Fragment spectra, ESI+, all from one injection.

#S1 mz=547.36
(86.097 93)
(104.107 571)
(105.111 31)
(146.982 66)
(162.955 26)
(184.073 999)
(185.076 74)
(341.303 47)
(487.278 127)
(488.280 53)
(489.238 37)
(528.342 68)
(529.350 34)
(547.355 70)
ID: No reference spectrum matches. Formula: undetermined. Small ions: 104.107 C5H14NO+, 86.097 C5H12N+. Retention 23.5 min.

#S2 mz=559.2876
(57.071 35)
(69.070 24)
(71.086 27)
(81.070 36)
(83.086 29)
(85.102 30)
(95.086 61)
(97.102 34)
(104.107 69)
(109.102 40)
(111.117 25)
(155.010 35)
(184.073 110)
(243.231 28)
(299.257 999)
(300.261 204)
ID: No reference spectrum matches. Formula: undetermined. Small ions: 104.107 C5H14NO+, 95.086 C7H11+. Retention 23.9 min.

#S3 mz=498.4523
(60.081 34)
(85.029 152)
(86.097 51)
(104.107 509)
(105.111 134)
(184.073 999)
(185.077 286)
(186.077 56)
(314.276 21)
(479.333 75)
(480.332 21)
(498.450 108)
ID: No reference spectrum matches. Formula: undetermined. Small ions: 104.107 C5H14NO+, 86.097 C5H12N+, 85.029 C4H5O2+. Retention 23.5 min.

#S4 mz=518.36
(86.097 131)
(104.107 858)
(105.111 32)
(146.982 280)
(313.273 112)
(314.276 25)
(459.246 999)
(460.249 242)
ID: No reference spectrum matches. Formula: undetermined. Small ions: 104.107 C5H14NO+, 86.097 C5H12N+. Retention 23.5 min.

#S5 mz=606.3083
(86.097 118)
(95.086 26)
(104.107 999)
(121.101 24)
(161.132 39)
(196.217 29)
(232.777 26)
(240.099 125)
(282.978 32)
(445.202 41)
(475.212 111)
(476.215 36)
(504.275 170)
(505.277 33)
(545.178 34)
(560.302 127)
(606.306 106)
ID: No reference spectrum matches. Formula: undetermined. Small ions: 104.107 C5H14NO+, 86.097 C5H12N+. Retention 23.7 min.

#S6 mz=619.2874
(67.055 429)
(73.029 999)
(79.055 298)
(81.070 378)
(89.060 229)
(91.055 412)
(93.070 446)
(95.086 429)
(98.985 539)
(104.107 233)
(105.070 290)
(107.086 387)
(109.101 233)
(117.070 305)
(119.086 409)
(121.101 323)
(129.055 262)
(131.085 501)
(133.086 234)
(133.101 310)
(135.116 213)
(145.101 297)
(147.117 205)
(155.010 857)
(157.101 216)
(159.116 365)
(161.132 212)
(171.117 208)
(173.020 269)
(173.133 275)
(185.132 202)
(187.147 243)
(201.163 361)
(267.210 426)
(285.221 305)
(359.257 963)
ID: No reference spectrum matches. Formula: undetermined. Small ions: 131.085 C10H11+, 95.086 C7H11+, 93.070 C7H9+, 73.029 C3H5O2+, 67.055 C5H7+. Retention 23.5 min.

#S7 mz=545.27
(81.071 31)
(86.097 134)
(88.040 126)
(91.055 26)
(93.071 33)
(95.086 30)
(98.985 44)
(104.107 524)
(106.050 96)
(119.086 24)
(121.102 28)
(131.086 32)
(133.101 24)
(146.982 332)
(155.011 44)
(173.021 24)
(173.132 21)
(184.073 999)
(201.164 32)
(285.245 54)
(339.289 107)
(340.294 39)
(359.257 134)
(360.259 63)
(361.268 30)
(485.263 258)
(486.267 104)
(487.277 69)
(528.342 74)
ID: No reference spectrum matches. Formula: undetermined. Small ions: 106.050 C3H8NO3+, 104.107 C5H14NO+, 88.040 C3H6NO2+, 86.097 C5H12N+. Retention 23.6 min.

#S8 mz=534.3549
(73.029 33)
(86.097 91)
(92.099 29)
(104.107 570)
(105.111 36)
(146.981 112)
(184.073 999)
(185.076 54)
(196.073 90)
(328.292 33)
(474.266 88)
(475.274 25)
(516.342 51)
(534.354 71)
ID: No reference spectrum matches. Formula: undetermined. Small ions: 104.107 C5H14NO+, 86.097 C5H12N+. Retention 23.8 min.

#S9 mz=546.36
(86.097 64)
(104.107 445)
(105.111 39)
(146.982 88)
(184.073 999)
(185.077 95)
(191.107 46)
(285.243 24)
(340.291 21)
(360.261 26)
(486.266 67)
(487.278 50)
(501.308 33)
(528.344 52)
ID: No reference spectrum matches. Formula: undetermined. Small ions: 104.107 C5H14NO+, 86.097 C5H12N+. Retention 23.8 min.

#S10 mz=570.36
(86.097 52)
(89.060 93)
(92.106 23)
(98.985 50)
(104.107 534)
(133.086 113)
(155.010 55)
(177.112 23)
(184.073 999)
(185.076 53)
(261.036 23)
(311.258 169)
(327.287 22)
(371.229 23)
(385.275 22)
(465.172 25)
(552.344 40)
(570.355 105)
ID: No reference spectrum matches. Formula: undetermined. Small ions: 104.107 C5H14NO+, 89.060 C4H9O2+, 86.097 C5H12N+. Retention 23.7 min.

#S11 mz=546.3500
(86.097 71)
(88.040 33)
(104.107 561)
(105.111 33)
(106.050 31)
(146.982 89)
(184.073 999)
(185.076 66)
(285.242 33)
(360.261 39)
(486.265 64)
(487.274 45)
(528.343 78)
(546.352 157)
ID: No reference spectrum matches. Formula: undetermined. Small ions: 104.107 C5H14NO+, 86.097 C5H12N+. Retention 23.6 min.

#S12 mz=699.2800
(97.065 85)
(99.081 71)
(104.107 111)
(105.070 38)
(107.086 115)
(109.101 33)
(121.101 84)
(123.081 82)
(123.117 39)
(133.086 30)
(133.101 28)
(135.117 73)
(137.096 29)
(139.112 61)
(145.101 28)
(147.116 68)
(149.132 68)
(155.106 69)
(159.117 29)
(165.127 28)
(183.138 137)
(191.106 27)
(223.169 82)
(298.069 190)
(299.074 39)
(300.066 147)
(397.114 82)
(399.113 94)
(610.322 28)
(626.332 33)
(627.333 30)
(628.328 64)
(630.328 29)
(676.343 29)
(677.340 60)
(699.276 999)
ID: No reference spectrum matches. Formula: undetermined. Small ions: 123.081 C8H11O+, 121.101 C9H13+, 107.086 C8H11+, 104.107 C5H14NO+, 97.065 C6H9O+. Retention 23.7 min.

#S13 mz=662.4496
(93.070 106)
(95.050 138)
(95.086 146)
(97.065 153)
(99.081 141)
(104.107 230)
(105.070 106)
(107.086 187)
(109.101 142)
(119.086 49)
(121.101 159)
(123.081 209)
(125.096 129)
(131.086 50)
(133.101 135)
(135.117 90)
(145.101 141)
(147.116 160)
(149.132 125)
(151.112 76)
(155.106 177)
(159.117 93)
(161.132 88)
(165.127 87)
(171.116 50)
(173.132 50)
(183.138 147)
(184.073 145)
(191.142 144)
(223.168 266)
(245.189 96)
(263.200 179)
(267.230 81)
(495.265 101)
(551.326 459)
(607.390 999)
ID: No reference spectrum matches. Formula: undetermined. Small ions: 123.081 C8H11O+, 121.101 C9H13+, 107.086 C8H11+, 104.107 C5H14NO+, 97.065 C6H9O+. Retention 23.8 min.

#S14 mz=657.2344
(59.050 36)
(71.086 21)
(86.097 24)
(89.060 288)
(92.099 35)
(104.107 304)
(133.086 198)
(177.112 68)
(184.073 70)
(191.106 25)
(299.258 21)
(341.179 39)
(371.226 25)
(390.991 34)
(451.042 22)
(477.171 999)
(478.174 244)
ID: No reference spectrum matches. Formula: undetermined. Small ions: 133.086 C6H13O3+, 104.107 C5H14NO+, 89.060 C4H9O2+. Retention 23.8 min.

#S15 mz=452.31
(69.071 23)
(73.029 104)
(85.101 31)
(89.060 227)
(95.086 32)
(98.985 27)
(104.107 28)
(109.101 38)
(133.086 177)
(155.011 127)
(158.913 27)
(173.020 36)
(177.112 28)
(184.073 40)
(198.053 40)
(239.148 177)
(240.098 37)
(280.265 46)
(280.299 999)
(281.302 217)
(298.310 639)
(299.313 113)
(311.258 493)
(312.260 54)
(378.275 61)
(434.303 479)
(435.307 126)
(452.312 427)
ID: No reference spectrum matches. Formula: undetermined. Small ions: 89.060 C4H9O2+, 73.029 C3H5O2+. Retention 23.9 min.

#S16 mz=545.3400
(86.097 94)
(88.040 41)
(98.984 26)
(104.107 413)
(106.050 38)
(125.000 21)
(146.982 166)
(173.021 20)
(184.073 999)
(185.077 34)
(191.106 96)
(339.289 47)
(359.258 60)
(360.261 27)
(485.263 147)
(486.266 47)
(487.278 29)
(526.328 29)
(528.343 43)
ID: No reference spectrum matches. Formula: undetermined. Small ions: 104.107 C5H14NO+, 86.097 C5H12N+. Retention 23.8 min.

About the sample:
Source: Theonella swinhoei
Instrument: Q Exactive
Preparation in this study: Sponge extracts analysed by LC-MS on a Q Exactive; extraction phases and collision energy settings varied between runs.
Material: sponge tissue
Title: Theonella swinhoei (white chemotype)
